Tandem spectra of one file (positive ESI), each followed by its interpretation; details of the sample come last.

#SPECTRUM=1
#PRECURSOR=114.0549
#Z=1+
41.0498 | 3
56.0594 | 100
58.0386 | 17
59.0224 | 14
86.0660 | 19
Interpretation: Tentative composition C5H8NO2+. Much of the strong signal is not assigned to this ion. Retention time: 14.0 min.

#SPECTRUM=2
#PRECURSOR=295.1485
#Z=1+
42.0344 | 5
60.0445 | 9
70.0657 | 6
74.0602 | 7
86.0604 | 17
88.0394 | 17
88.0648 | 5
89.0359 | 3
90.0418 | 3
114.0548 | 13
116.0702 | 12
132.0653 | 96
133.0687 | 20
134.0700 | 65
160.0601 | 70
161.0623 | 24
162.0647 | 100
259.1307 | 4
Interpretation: Likely formula C11H22N2O7 ([M+H]+, ion C11H23N2O7+). Retention time: 14.4 min.
Annotated peaks: 42.0344 C2H4N+ | 60.0445 C2H6NO+ | 70.0657 C4H8N+ | 74.0602 C3H8NO+ | 86.0604 C4H8NO+ | 88.0394 C3H6NO2+ | 114.0548 C5H8NO2+ loss of C6H15NO5 | 116.0702 C5H10NO2+ loss of C6H13NO5 | 132.0653 C5H10NO3+ loss of C6H13NO4 | 160.0601 C6H10NO4+ loss of C5H13NO3

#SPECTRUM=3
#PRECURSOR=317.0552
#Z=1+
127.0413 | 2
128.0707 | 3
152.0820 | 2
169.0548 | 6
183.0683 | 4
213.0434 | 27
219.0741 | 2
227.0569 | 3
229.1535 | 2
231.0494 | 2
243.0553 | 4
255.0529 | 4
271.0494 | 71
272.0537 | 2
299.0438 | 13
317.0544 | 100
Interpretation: Precursor loses H2O to 299.0438, CH2O2 to 271.0494. Formula candidates: C10H13N4O6S+ (84% of fragment height). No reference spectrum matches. Retention time: 13.7 min.

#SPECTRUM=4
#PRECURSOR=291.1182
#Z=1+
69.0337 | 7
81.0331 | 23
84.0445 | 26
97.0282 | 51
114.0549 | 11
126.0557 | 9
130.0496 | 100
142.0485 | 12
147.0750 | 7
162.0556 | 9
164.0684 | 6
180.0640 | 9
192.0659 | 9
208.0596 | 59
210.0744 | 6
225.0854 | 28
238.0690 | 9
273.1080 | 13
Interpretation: Likely formula C11H18N2O7 ([M+H]+, ion C11H19N2O7+). Likely class: Carboxylic acids and derivatives. Retention time: 12.9 min.
Candidates, with the chance of each: Chrysopine, NC(=O)CCC1NCC2(OCC(O)C(O)C2O)OC1=O as [M+H]+ 0.25 | NC(=O)CCC(NCC(=O)C(O)C(O)C(O)CO)C(=O)O as [M+H-H2O]+ 0.21 | not listed 0.54
Annotated peaks: 69.0337 C4H5O+ | 81.0331 C5H5O+ | 84.0445 C4H6NO+ | 97.0282 C5H5O2+ loss of C6H14N2O5 | 114.0549 C5H8NO2+ loss of C6H11NO5 | 126.0557 C6H8NO2+ loss of C5H11NO5 | 130.0496 C5H8NO3+ loss of C6H11NO4 | 162.0556 C9H8NO2+ loss of C2H11NO5 | 192.0659 C10H10NO3+ loss of CH9NO4 | 208.0596 C10H10NO4+ loss of CH9NO3 | 225.0854 C10H13N2O4+ loss of CH6O3 | 273.1080 C11H17N2O6+ loss of H2O

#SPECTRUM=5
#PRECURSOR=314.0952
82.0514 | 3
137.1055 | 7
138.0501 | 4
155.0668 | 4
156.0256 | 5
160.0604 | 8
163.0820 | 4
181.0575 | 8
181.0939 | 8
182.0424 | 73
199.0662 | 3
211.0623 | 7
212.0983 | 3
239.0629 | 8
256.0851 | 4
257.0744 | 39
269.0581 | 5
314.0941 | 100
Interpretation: Tentatively NC(=O)CN(CCN(CC(=O)O)CC(=O)O)CC(=O)O (C10H17N3O7, [M+Na]+). Likely class: Carboxylic acids and derivatives. Retention time: 14.6 min.
Candidates for C10H17N3O7 [M+Na]+, with the chance of each: NC(=O)CN(CCN(CC(=O)O)CC(=O)O)CC(=O)O 0.51 | O=C(O)CNC(=O)CNCCN(CC(=O)O)CC(=O)O (in silico) 0.04 | not listed 0.45
Annotated peaks: 137.1055 C6H14N2Na+ loss of C4H3NO7 | 160.0604 C6H10NO4+ loss of C4H7N2NaO3 | 181.0575 C6H10N2NaO3+ loss of C4H7NO4 | 181.0939 C7H14N2NaO2+ loss of C3H3NO5 | 182.0424 C6H9NNaO4+ loss of C4H8N2O3 | 239.0629 C8H12N2NaO5+ loss of C2H5NO2 | 257.0744 C8H14N2NaO6+ loss of C2H3NO | 314.0941 C10H17N3NaO7+ precursor

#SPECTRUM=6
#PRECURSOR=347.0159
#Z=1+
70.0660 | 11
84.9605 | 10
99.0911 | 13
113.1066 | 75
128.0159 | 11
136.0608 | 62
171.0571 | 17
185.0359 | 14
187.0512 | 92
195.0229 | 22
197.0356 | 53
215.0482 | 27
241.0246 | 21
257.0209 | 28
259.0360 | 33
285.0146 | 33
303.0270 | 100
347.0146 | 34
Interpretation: Precursor loses CO2 to 303.0270. Low-mass fragments fit 113.1066 C6H13N2+, 99.0911 C5H11N2+, 70.0660 C4H8N+. No formula scored well. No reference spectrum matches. Retention time: 13.0 min.

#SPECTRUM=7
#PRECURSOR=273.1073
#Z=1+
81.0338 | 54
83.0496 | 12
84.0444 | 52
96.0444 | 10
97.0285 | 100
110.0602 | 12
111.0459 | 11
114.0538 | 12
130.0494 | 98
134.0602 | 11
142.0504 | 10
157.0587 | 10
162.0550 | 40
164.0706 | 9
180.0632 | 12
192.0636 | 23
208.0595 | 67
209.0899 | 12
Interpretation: Likely formula C11H16N2O6 ([M+H]+, ion C11H17N2O6+). Likely class: Carboxylic acids and derivatives. Retention time: 12.9 min.
Annotated peaks: 81.0338 C5H5O+ loss of C6H12N2O5 | 83.0496 C5H7O+ loss of C6H10N2O5 | 84.0444 C4H6NO+ loss of C7H11NO5 | 96.0444 C5H6NO+ loss of C6H11NO5 | 97.0285 C5H5O2+ loss of C6H12N2O4 | 110.0602 C6H8NO+ loss of C5H9NO5 | 130.0494 C5H8NO3+ loss of C6H9NO3 | 134.0602 C8H8NO+ loss of C3H9NO5 | 142.0504 C6H8NO3+ loss of C5H9NO3 | 162.0550 C9H8NO2+ loss of C2H9NO4 | 164.0706 C9H10NO2+ loss of C2H7NO4 | 208.0595 C10H10NO4+ loss of CH7NO2

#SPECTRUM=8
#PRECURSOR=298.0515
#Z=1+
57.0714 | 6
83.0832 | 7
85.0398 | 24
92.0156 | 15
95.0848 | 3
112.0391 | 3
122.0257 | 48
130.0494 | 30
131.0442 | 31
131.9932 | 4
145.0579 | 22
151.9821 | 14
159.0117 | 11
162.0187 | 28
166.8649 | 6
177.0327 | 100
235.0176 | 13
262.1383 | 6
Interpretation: Likely Cystinylglycine, NC(CSSCC(N)C(=O)NCC(=O)O)C(=O)O or a close isomer (C8H15N3O5S2, [M+H]+). Likely class: Carboxylic acids and derivatives. Retention time: 14.4 min.
Candidates for C8H15N3O5S2 [M+H]+, with the chance of each: Cystinylglycine, NC(CSSCC(N)C(=O)NCC(=O)O)C(=O)O 0.77 | NCC(=O)NC(CSSCC(N)C(=O)O)C(=O)O 0.09 | not listed 0.14
Annotated peaks: 85.0398 C3H5N2O+ | 92.0156 C2H6NOS+ | 130.0494 C5H8NO3+ loss of C3H8N2O2S2 | 131.0442 C4H7N2O3+ loss of C4H9NO2S2 | 159.0117 C6H7O3S+ loss of C2H9N3O2S | 177.0327 C5H9N2O3S+ loss of C3H7NO2S

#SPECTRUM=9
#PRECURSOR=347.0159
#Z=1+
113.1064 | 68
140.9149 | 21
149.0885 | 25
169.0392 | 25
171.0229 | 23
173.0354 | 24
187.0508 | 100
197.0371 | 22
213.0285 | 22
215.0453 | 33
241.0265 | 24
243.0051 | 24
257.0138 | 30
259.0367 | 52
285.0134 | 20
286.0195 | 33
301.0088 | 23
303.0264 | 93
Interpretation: Precursor loses CO2 to 303.0264. Low-mass fragments fit 113.1064 C6H13N2+. No formula scored well. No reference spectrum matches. Retention time: 15.0 min.

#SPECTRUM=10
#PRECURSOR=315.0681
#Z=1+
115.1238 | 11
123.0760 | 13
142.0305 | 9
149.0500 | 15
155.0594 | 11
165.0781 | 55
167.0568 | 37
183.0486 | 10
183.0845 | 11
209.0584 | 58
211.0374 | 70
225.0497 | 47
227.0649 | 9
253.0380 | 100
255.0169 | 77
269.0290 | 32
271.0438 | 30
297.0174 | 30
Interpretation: Likely calcium adduct ion: CaC11H19N2O4S+. Retention time: 14.0 min.

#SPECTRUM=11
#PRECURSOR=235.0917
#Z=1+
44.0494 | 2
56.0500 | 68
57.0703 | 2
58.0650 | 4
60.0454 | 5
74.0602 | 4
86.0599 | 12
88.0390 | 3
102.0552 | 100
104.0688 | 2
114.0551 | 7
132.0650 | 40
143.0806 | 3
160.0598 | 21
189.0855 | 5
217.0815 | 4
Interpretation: Likely Ethylenediaminetriacetic acid, O=C(O)CNCCN(CC(=O)O)CC(=O)O (C8H14N2O6, [M+H]+). Likely class: Carboxylic acids and derivatives. Retention time: 14.3 min.
Candidates for C8H14N2O6 [M+H]+, with the chance of each: Ethylenediaminetriacetic acid, O=C(O)CNCCN(CC(=O)O)CC(=O)O 0.70 | not listed 0.30
Annotated peaks: 56.0500 C3H6N+ loss of C5H9NO6 | 60.0454 C2H6NO+ loss of C6H9NO5 | 86.0599 C4H8NO+ loss of C4H7NO5 | 102.0552 C4H8NO2+ loss of C4H7NO4 | 114.0551 C5H8NO2+ loss of C3H7NO4 | 132.0650 C5H10NO3+ loss of C3H5NO3 | 160.0598 C6H10NO4+ loss of C2H5NO2

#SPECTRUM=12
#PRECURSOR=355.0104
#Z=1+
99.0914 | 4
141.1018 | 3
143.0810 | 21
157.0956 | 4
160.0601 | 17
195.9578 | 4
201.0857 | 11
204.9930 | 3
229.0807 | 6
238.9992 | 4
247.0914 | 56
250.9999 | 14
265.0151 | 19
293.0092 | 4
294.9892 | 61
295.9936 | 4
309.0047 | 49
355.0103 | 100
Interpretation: Precursor loses CH2O2 to 309.0047, C2H4O2 to 294.9892. Low-mass fragments fit 143.0810 C6H11N2O2+, 99.0914 C5H11N2+. No formula scored well. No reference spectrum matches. Retention time: 13.8 min.

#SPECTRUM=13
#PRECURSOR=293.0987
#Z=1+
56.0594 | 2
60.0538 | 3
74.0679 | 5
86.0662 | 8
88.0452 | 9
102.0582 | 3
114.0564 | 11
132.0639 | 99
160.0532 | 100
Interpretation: Ion formula C10H17N2O8+; adduct and structure open. This scan alone may not settle the call. Retention time: 14.0 min.

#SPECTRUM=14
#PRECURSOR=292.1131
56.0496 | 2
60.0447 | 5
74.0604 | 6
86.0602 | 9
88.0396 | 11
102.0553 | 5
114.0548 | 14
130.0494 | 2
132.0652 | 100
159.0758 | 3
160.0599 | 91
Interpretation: Tentatively NC(=O)CN(CCN(CC(=O)O)CC(=O)O)CC(=O)O (C10H17N3O7, [M+H]+). Likely class: Carboxylic acids and derivatives. Retention time: 14.5 min.
Candidates for C10H17N3O7 [M+H]+, with the chance of each: NC(=O)CN(CCN(CC(=O)O)CC(=O)O)CC(=O)O 0.69 | not listed 0.31
Annotated peaks: 60.0447 C2H6NO+ | 74.0604 C3H8NO+ | 86.0602 C4H8NO+ | 88.0396 C3H6NO2+ | 102.0553 C4H8NO2+ loss of C6H10N2O5 | 114.0548 C5H8NO2+ loss of C5H10N2O5 | 132.0652 C5H10NO3+ loss of C5H8N2O4 | 160.0599 C6H10NO4+ loss of C4H8N2O3

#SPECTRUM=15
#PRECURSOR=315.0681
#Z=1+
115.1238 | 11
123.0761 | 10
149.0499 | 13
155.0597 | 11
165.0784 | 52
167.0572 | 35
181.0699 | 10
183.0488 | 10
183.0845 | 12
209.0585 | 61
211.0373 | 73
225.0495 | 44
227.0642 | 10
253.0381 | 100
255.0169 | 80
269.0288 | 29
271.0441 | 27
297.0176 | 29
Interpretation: Likely calcium adduct ion: CaC11H19N2O4S+. Retention time: 14.0 min.

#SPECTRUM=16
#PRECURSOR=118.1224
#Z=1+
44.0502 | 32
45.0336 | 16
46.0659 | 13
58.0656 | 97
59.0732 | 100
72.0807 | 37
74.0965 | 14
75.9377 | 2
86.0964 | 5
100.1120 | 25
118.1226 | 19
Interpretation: Likely N,N-Diethylethanolamine, CCN(CC)CCO (C6H15NO, [M+H]+). Likely class: Organonitrogen compounds. Retention time: 14.7 min.
Candidates for C6H15NO [M+H]+, with the chance of each: N,N-Diethylethanolamine, CCN(CC)CCO 0.80 | not listed 0.20
Annotated peaks: 44.0502 C2H6N+ loss of C4H10O | 45.0336 C2H5O+ loss of C4H11N | 46.0659 C2H8N+ loss of C4H8O | 58.0656 C3H8N+ loss of C3H8O | 72.0807 C4H10N+ loss of C2H6O | 74.0965 C4H12N+ loss of C2H4O | 86.0964 C5H12N+ loss of CH4O | 100.1120 C6H14N+ loss of H2O | 118.1226 C6H16NO+ precursor

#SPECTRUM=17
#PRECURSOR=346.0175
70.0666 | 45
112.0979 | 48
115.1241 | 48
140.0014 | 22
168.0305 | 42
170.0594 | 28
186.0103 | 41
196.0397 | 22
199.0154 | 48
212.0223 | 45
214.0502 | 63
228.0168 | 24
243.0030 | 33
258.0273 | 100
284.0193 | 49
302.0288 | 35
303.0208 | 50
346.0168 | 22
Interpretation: Likely metal adduct ion. Retention time: 14.3 min.

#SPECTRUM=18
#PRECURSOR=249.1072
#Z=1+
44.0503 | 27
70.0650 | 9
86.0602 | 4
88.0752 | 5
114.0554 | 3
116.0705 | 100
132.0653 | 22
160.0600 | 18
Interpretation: Tentatively 2-[2-[bis(carboxymethyl)amino]ethyl-methylamino]acetic acid, CN(CCN(CC(=O)O)CC(=O)O)CC(=O)O or a related isomer (C9H16N2O6, [M+H]+). Likely class: Carboxylic acids and derivatives. Retention time: 13.3 min.
Candidates for C9H16N2O6 [M+H]+, with the chance of each: 2-[2-[bis(carboxymethyl)amino]ethyl-methylamino]acetic acid, CN(CCN(CC(=O)O)CC(=O)O)CC(=O)O 0.36 | CC(NCCN(CC(=O)O)CC(=O)O)C(=O)O (in silico) 0.06 | not listed 0.58
Annotated peaks: 44.0503 C2H6N+ | 70.0650 C4H8N+ loss of C5H9NO6 | 86.0602 C4H8NO+ loss of C5H9NO5 | 88.0752 C4H10NO+ loss of C5H7NO5 | 116.0705 C5H10NO2+ loss of C4H7NO4 | 132.0653 C5H10NO3+ loss of C4H7NO3 | 160.0600 C6H10NO4+ loss of C3H7NO2

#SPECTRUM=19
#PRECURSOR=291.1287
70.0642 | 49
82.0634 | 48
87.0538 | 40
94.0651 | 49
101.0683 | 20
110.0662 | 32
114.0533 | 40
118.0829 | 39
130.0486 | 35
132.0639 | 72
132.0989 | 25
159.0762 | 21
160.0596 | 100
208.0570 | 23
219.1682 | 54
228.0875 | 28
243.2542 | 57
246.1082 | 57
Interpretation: Likely formula C10H18N4O6 ([M+H]+, ion C10H19N4O6+). Likely class: Carboxylic acids and derivatives. This scan alone may not settle the call. Retention time: 13.4 min.
Candidates for C10H18N4O6 [M+H]+, with the chance of each: NC(=O)CN(CCN(CC(=O)O)CC(=O)O)CC(N)=O 0.47 | NC(=O)CN(CCN(CC(N)=O)CC(=O)O)CC(=O)O 0.14 | NC(=O)CN(CCN(CNC=O)CC(=O)O)COC=O 0.04 | not listed 0.35
Annotated peaks: 70.0642 C4H8N+ | 94.0651 C6H8N+ loss of C4H11N3O6 | 159.0762 C6H11N2O3+ loss of C4H8N2O3 | 160.0596 C6H10NO4+ loss of C4H9N3O2 | 208.0570 C5H10N3O6+ loss of C5H9N | 246.1082 C9H16N3O5+ loss of CH3NO

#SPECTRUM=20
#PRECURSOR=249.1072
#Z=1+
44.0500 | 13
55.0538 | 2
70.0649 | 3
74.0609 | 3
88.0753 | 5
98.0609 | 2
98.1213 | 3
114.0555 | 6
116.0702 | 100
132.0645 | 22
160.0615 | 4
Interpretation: Tentatively 2-[2-[bis(carboxymethyl)amino]ethyl-methylamino]acetic acid, CN(CCN(CC(=O)O)CC(=O)O)CC(=O)O or a related isomer (C9H16N2O6, [M+H]+). Likely class: Carboxylic acids and derivatives. Retention time: 14.6 min.
Candidates for C9H16N2O6 [M+H]+, with the chance of each: 2-[2-[bis(carboxymethyl)amino]ethyl-methylamino]acetic acid, CN(CCN(CC(=O)O)CC(=O)O)CC(=O)O 0.30 | CC(NCCN(CC(=O)O)CC(=O)O)C(=O)O (in silico) 0.06 | not listed 0.64
Annotated peaks: 44.0500 C2H6N+ | 88.0753 C4H10NO+ loss of C5H7NO5 | 114.0555 C5H8NO2+ loss of C4H9NO4 | 116.0702 C5H10NO2+ loss of C4H7NO4 | 132.0645 C5H10NO3+ loss of C4H7NO3

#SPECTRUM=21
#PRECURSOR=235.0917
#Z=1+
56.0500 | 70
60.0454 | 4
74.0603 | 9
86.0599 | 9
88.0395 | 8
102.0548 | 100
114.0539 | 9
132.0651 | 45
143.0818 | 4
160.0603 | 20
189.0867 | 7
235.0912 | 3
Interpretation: Likely Ethylenediaminetriacetic acid, O=C(O)CNCCN(CC(=O)O)CC(=O)O (C8H14N2O6, [M+H]+). Likely class: Carboxylic acids and derivatives. Retention time: 13.8 min.
Candidates for C8H14N2O6 [M+H]+, with the chance of each: Ethylenediaminetriacetic acid, O=C(O)CNCCN(CC(=O)O)CC(=O)O 0.70 | not listed 0.30
Annotated peaks: 56.0500 C3H6N+ loss of C5H9NO6 | 60.0454 C2H6NO+ loss of C6H9NO5 | 74.0603 C3H8NO+ loss of C5H7NO5 | 86.0599 C4H8NO+ loss of C4H7NO5 | 88.0395 C3H6NO2+ loss of C5H9NO4 | 102.0548 C4H8NO2+ loss of C4H7NO4 | 114.0539 C5H8NO2+ loss of C3H7NO4 | 132.0651 C5H10NO3+ loss of C3H5NO3 | 143.0818 C6H11N2O2+ loss of C2H4O4 | 160.0603 C6H10NO4+ loss of C2H5NO2 | 189.0867 C7H13N2O4+ loss of CH2O2 | 235.0912 C8H15N2O6+ precursor

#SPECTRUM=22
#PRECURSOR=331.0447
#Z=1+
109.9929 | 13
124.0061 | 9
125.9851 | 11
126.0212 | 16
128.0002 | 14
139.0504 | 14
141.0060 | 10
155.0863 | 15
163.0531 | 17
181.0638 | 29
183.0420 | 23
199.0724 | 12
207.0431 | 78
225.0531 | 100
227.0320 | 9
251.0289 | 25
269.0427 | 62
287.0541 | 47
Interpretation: Likely calcium adduct ion: CaC10H15N2O8+. Retention time: 14.7 min.

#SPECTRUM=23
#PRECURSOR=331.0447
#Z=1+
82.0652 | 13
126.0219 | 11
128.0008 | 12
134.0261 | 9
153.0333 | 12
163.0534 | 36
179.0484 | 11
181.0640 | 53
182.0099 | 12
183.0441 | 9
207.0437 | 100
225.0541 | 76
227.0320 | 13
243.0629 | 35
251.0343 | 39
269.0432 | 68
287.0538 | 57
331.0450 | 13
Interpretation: Likely calcium adduct ion: CaC10H15N2O8+. This scan alone may not settle the call. Retention time: 14.6 min.

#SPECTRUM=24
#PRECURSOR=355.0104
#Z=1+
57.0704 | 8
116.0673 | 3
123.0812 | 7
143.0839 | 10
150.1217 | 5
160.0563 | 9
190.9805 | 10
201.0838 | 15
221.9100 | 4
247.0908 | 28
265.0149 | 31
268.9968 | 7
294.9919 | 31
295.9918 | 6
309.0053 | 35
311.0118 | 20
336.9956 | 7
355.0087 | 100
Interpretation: Precursor loses CH2O2 to 309.0053. Low-mass fragments fit 123.0812 C8H11O+, 57.0704 C4H9+. No formula scored well. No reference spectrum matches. Retention time: 15.2 min.

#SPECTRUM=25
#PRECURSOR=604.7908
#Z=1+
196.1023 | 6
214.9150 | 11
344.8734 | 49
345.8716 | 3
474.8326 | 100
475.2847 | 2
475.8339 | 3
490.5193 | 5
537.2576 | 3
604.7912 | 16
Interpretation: Likely inorganic or metal-containing ion. Retention time: 14.8 min.

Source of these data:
Organism: Homo sapiens
Acquired on: 6545 Q-TOF LC/MS
Project: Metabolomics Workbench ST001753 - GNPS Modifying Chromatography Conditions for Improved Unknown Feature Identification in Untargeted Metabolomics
Tags: GNPS
